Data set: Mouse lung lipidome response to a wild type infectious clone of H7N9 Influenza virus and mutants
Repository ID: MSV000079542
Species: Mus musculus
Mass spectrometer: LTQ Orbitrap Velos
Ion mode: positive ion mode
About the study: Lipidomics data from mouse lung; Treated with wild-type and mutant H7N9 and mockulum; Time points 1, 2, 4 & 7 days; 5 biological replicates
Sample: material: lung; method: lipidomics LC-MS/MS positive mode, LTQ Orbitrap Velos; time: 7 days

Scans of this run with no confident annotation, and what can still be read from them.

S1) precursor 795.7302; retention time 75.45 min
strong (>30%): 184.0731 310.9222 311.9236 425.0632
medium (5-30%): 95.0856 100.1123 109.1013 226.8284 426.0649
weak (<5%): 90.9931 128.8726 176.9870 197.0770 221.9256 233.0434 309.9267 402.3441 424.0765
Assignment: Fragments with one fitting formula: 109.1013 C8H13+, 100.1123 C6H14N+, 95.0856 C7H11+.

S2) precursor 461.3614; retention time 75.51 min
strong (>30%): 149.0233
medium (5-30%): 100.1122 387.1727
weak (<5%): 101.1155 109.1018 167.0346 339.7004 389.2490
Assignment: Likely formula C29H48O4 ([M+H]+, ion C29H49O4+). Class: Benzene and substituted derivatives.
Structure candidates for C29H48O4 [M+H]+, most likely first: 1-O-decyl 2-O-undecyl benzene-1,2-dicarboxylate, CCCCCCCCCCCOC(=O)c1ccccc1C(=O)OCCCCCCCCCC (16%); 2-henicosoxycarbonylbenzoic acid, CCCCCCCCCCCCCCCCCCCCCOC(=O)c1ccccc1C(=O)O (10%); 2-O-heptan-2-yl 1-O-tetradecyl benzene-1,2-dicarboxylate, CCCCCCCCCCCCCCOC(=O)c1ccccc1C(=O)OC(C)CCCCC (3%); other (71%)

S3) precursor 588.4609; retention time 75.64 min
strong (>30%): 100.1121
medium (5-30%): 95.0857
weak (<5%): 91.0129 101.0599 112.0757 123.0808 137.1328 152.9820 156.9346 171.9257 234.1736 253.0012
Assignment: Candidate ion formulas, none certain: C36H62NO5+ (77% of fragment height). Fragments with one fitting formula: 100.1121 C6H14N+, 95.0857 C7H11+.

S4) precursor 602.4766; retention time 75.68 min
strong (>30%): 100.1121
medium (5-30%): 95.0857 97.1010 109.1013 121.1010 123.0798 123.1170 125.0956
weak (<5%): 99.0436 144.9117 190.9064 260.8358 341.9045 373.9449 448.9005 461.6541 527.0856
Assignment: Candidate ion formulas, none certain: C37H64NO5+ (68% of fragment height). Fragments with one fitting formula: 123.1170 C9H15+, 121.1010 C9H13+, 109.1013 C8H13+, 100.1121 C6H14N+, 97.1010 C7H13+, 95.0857 C7H11+.

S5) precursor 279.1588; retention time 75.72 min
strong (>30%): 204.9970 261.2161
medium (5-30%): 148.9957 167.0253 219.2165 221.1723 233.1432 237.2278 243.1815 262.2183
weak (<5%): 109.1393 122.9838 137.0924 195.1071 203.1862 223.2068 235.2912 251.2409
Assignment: Composition C16H23O4+; not identified further. A better scan would help confirm this. Some main peaks are unassigned, so the spectrum may be mixed.

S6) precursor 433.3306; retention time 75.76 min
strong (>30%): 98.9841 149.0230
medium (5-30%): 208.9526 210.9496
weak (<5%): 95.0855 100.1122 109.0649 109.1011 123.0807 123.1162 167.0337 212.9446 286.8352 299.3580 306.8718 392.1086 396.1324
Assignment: Tentative composition C27H45O4+. Some main peaks are unassigned, so the spectrum may be mixed.

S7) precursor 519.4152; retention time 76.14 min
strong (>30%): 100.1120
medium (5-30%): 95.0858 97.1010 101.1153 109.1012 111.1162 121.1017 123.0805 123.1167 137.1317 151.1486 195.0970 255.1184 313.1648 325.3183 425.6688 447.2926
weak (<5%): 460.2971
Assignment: Candidate ion formulas, none certain: C31H55N2O4+ (60% of fragment height). Fragments with one fitting formula: 151.1486 C11H19+, 123.1167 C9H15+, 123.0805 C8H11O+, 111.1162 C8H15+, 109.1012 C8H13+, 100.1120 C6H14N+, 97.1010 C7H13+, 95.0858 C7H11+.

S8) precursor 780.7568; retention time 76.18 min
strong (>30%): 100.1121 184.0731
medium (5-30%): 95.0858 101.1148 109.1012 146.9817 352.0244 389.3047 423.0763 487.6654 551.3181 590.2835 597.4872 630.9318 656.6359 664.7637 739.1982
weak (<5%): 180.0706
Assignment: Fragments with one fitting formula: 109.1012 C8H13+, 100.1121 C6H14N+, 95.0858 C7H11+.

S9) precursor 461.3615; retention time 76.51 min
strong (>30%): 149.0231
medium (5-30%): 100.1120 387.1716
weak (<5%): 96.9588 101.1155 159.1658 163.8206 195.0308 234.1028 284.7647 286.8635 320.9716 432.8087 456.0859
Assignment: Likely formula C29H48O4 ([M+H]+, ion C29H49O4+). Class: Benzene and substituted derivatives.
Structure candidates for C29H48O4 [M+H]+, most likely first: 1-O-decyl 2-O-undecyl benzene-1,2-dicarboxylate, CCCCCCCCCCCOC(=O)c1ccccc1C(=O)OCCCCCCCCCC (16%); 2-henicosoxycarbonylbenzoic acid, CCCCCCCCCCCCCCCCCCCCCOC(=O)c1ccccc1C(=O)O (10%); 2-O-heptan-2-yl 1-O-tetradecyl benzene-1,2-dicarboxylate, CCCCCCCCCCCCCCOC(=O)c1ccccc1C(=O)OC(C)CCCCC (3%); other (71%)

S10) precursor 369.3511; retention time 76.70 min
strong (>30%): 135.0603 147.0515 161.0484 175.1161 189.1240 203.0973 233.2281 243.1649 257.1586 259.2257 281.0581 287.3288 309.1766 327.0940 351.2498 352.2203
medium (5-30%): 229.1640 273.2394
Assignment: Composition C27H45+; not identified further. A better scan would help confirm this. Some main peaks are unassigned, so the spectrum may be mixed.

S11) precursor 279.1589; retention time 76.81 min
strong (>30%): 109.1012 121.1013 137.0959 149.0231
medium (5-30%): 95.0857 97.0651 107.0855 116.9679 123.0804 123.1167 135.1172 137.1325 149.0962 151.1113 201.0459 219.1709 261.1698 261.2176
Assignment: Likely formula C16H22O4 ([M+H]+, ion C16H23O4+). Class: Benzene and substituted derivatives.
Structure candidates for C16H22O4 [M+H]+, most likely first: Dibutyl phthalate, CCCCOC(=O)c1ccccc1C(=O)OCCCC (9%); Diisobutyl phthalate, CC(C)COC(=O)c1ccccc1C(=O)OCC(C)C (3%); other (88%)

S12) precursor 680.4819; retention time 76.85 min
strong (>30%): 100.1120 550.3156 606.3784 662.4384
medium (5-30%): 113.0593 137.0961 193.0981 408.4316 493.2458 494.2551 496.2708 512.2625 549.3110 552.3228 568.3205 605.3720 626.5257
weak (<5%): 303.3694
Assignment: Fragments with one fitting formula: 137.0961 C9H13O+, 100.1120 C6H14N+.

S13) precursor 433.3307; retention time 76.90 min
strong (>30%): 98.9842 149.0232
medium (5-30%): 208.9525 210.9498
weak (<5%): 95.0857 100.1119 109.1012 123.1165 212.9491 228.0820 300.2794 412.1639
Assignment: Tentative composition C27H45O4+. Some main peaks are unassigned, so the spectrum may be mixed.

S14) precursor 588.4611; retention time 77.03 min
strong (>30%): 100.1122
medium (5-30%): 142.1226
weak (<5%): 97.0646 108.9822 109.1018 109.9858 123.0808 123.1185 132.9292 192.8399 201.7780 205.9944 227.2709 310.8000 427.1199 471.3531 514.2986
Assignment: Tentative composition C36H62NO5+. A better scan would help confirm this.

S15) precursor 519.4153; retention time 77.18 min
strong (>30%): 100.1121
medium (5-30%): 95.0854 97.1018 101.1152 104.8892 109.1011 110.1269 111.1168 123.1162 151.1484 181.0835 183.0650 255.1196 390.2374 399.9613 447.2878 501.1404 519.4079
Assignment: Tentative composition C31H55N2O4+. A better scan would help confirm this.

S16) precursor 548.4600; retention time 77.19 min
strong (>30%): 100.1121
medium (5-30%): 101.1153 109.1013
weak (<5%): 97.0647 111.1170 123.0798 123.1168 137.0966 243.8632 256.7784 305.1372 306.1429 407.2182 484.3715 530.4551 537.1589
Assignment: Fragments with one fitting formula: 109.1013 C8H13+, 100.1121 C6H14N+.

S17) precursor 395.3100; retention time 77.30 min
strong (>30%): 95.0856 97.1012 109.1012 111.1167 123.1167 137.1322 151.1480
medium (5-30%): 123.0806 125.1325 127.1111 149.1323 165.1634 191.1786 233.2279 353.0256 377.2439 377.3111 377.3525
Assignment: Fragments with one fitting formula: 151.1480 C11H19+, 149.1323 C11H17+, 137.1322 C10H17+, 123.1167 C9H15+, 111.1167 C8H15+, 109.1012 C8H13+, 97.1012 C7H13+, 95.0856 C7H11+.

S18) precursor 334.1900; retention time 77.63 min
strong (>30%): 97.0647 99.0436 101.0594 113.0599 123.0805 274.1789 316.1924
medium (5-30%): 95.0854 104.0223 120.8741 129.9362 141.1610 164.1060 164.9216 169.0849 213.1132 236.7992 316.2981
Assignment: Fragments with one fitting formula: 123.0805 C8H11O+, 113.0599 C6H9O2+, 97.0647 C6H9O+, 95.0854 C7H11+.

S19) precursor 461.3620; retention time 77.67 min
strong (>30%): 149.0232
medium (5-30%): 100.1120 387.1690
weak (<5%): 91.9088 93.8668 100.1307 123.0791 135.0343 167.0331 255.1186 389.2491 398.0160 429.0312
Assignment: Likely formula C29H48O4 ([M+H]+, ion C29H49O4+). Class: Benzene and substituted derivatives.
Structure candidates for C29H48O4 [M+H]+, most likely first: 1-O-decyl 2-O-undecyl benzene-1,2-dicarboxylate, CCCCCCCCCCCOC(=O)c1ccccc1C(=O)OCCCCCCCCCC (16%); 2-henicosoxycarbonylbenzoic acid, CCCCCCCCCCCCCCCCCCCCCOC(=O)c1ccccc1C(=O)O (10%); 2-O-heptan-2-yl 1-O-tetradecyl benzene-1,2-dicarboxylate, CCCCCCCCCCCCCCOC(=O)c1ccccc1C(=O)OC(C)CCCCC (3%); other (71%)

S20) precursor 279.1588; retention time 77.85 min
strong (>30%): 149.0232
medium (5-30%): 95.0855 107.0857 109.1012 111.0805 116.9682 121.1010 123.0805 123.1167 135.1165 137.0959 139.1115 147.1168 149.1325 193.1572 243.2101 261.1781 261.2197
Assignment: Likely formula C16H22O4 ([M+H]+, ion C16H23O4+). Class: Benzene and substituted derivatives.
Structure candidates for C16H22O4 [M+H]+, most likely first: Dibutyl phthalate, CCCCOC(=O)c1ccccc1C(=O)OCCCC (20%); Diisobutyl phthalate, CC(C)COC(=O)c1ccccc1C(=O)OCC(C)C (7%); Octyl hydrogen phthalate, CCCCCCCCOC(=O)c1ccccc1C(=O)O (3%); other (70%)

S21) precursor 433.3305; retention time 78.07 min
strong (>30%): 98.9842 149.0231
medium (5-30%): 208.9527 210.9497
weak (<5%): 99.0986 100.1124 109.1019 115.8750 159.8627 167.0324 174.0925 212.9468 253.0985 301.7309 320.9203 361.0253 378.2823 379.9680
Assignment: Tentative composition C27H45O4+. Some main peaks are unassigned, so the spectrum may be mixed.

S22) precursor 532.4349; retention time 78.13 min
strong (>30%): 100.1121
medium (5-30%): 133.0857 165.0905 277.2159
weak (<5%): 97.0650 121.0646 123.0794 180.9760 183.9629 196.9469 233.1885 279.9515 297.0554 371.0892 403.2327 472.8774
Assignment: Candidate ion formulas, none certain: C33H58NO4+ (57% of fragment height). Fragments with one fitting formula: 133.0857 C6H13O3+, 100.1121 C6H14N+.

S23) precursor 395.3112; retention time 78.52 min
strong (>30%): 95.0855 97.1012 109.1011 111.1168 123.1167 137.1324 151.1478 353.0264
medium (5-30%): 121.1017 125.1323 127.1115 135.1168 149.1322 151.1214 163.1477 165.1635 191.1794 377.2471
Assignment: Fragments with one fitting formula: 151.1478 C11H19+, 149.1322 C11H17+, 137.1324 C10H17+, 123.1167 C9H15+, 111.1168 C8H15+, 109.1011 C8H13+, 97.1012 C7H13+, 95.0855 C7H11+.

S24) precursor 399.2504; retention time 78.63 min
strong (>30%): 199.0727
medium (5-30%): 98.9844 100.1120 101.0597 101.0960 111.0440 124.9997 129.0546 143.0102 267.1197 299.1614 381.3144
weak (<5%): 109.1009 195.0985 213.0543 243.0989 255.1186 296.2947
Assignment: [M+H]+ of C18H39O7P; probably Tri(butoxyethyl)phosphate, CCCCOCCOP(=O)(OCCOCCCC)OCCOCCCC or a near isomer. Class: Organic phosphoric acids and derivatives.
Structure candidates for C18H39O7P [M+H]+, most likely first: Tri(butoxyethyl)phosphate, CCCCOCCOP(=O)(OCCOCCCC)OCCOCCCC (44%); other (56%)

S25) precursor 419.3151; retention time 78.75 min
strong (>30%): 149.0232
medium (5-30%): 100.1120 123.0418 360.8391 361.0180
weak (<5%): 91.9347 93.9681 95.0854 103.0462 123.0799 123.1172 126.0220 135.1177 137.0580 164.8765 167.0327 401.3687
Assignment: Tentative composition C26H43O4+. Class: Benzene and substituted derivatives. A better scan would help confirm this.
